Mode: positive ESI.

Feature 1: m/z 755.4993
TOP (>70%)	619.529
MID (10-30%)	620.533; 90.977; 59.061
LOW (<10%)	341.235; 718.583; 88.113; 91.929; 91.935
Small ions: 88.113 C5H14N+, 59.061 C2H7N2+. No formula scored well. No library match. Retention time: 14.5 min.

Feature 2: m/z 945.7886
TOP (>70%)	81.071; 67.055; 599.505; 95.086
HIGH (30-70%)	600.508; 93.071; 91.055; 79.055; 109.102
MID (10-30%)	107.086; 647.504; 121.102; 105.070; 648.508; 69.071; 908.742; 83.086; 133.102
Small ions: 133.102 C10H13+, 121.102 C9H13+, 109.102 C8H13+, 107.086 C8H11+, 105.070 C8H9+, 95.086 C7H11+, 93.071 C7H9+, 91.055 C7H7+, 83.086 C6H11+, 81.071 C6H9+, 79.055 C6H7+, 69.071 C5H9+, 67.055 C5H7+. No formula scored well. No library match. Retention time: 15.6 min.

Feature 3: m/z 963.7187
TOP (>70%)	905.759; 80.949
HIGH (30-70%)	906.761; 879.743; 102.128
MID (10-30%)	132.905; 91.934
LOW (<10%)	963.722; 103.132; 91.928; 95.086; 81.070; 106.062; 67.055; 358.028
Small ions: 102.128 C6H16N+, 95.086 C7H11+. No formula scored well. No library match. Retention time: 16.6 min.

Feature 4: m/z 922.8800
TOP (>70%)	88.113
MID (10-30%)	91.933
Tentative composition C58H116NO6+. Class: Glycerolipids. Retention time: 17.2 min.

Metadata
Source: Homo sapiens
MS platform: Q-Exactive
Study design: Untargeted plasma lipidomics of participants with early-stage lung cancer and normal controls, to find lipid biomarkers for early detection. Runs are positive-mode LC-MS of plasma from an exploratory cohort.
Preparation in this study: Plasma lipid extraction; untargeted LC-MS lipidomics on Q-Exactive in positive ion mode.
Method: positive mode LC-MS, Q-Exactive
Material: plasma
Clinical group: early-stage lung cancer
Data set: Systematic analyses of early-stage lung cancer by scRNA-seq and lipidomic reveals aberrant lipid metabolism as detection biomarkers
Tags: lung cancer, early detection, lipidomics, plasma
